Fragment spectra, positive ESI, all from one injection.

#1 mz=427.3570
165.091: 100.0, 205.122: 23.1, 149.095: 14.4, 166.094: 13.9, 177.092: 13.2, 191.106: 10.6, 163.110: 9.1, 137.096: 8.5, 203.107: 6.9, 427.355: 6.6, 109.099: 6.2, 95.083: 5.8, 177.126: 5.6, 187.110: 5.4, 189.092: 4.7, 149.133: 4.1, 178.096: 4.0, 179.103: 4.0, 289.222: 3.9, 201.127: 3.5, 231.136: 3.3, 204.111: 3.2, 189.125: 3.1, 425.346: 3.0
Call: Ion C29H47O2+, likely [M+H]+ of C29H46O2; structure open. Likely class: Prenol lipids. This scan alone may not settle the call. Estimated probability 0.70. RT = 8.3 min.
Structure candidates for C29H46O2 [M+H]+, most likely first: CC(C)=CCCC(C)=CCCC(C)CCCC1(C)CCc2c(C)c(O)c(C)c(C)c2O1 0.30; CC(C)=CCCC(C)=CCCC(C)=CCCC(C)CCc1c(C)c(O)c(C)c(C)c1O 0.05; not listed 0.65
Annotated peaks: 137.096: C9H13O+; 149.095: C10H13O+; 165.091: C10H13O2+; 177.126: C12H17O+; 191.106: C12H15O2+; 205.122: C13H17O2+; 427.355: C29H47O2+ (precursor)

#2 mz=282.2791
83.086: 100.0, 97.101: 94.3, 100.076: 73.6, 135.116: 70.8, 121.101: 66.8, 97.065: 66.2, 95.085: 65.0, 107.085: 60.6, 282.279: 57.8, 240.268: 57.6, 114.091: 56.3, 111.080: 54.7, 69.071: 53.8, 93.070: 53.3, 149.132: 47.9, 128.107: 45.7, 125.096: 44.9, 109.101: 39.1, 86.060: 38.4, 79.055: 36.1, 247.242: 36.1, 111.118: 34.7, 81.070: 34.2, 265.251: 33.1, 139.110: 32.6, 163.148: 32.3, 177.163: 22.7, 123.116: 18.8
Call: Tentatively the lipid FA 18:1 amide (C18H35NO, [M+H]+). Estimated probability 0.51. RT = 8.0 min.
Annotated peaks: 79.055: C6H7+; 81.070: C6H9+; 83.086: C6H11+; 86.060: C4H8NO+; 93.070: C7H9+; 95.085: C7H11+; 97.065: C6H9O+; 97.101: C7H13+; 100.076: C5H10NO+; 107.085: C8H11+; 109.101: C8H13+; 111.080: C7H11O+; 114.091: C6H12NO+; 121.101: C9H13+; 123.116: C9H15+; 125.096: C8H13O+; 128.107: C7H14NO+; 135.116: C10H15+; 149.132: C11H17+; 240.268: C16H34N+; 247.242: C18H31+; 265.251: C18H33O+; 282.279: C18H36NO+ (precursor)

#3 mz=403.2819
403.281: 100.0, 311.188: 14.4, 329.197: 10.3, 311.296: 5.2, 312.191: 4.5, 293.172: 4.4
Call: Ion formula probably C23H40NaO4+. This ion alone may not settle the call. RT = 7.9 min

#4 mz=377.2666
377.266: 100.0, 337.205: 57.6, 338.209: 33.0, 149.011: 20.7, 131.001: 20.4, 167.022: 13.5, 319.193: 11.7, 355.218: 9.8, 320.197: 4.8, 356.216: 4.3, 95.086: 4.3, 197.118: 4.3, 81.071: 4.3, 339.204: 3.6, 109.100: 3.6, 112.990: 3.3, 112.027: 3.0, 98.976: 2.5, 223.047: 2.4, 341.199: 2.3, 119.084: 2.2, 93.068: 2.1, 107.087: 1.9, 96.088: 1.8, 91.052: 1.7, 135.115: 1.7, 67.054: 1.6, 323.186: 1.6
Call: The ion is C21H38NaO4+. This ion alone may not settle the call. Much of the strong signal is not assigned to this ion. RT = 7.7 min

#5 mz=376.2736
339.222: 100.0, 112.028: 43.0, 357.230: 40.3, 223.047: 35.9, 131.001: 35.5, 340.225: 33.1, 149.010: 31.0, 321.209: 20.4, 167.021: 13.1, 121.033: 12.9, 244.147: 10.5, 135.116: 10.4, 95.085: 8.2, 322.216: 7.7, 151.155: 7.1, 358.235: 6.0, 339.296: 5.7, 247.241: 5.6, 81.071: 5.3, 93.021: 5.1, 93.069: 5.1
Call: Low-mass fragments fit 135.116 C10H15+, 95.085 C7H11+. Formula: undetermined. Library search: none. RT = 8.0 min

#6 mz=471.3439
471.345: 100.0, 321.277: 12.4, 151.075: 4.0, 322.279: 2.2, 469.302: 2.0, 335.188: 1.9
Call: Ion formula probably C28H48NaO4+. Estimated probability 0.64. RT = 7.8 min.
Annotated peaks: 151.075: C9H11O2+; 471.345: C28H48NaO4+ (precursor)

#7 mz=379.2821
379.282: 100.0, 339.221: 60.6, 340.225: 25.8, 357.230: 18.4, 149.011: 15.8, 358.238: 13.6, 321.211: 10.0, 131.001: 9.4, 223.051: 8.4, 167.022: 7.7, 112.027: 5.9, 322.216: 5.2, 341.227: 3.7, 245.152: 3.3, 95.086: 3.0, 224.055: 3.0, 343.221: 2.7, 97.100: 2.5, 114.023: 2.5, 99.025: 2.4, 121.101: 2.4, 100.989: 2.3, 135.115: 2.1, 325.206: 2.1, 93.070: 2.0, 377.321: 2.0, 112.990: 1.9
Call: The ion is C21H40NaO4+. This ion alone may not settle the call. Much of the strong signal is not assigned to this ion. RT = 8.1 min

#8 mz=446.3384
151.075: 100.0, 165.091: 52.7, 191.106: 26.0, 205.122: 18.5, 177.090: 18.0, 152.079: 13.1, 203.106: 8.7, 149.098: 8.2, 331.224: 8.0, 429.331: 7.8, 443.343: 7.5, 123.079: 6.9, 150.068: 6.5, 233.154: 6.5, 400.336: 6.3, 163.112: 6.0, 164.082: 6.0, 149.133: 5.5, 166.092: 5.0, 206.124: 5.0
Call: Low-mass fragments fit 163.112 C11H15O+, 149.133 C11H17+. Formula: undetermined. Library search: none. RT = 8.4 min

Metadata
Organism: Mus musculus
Mass spectrometer: impact
Study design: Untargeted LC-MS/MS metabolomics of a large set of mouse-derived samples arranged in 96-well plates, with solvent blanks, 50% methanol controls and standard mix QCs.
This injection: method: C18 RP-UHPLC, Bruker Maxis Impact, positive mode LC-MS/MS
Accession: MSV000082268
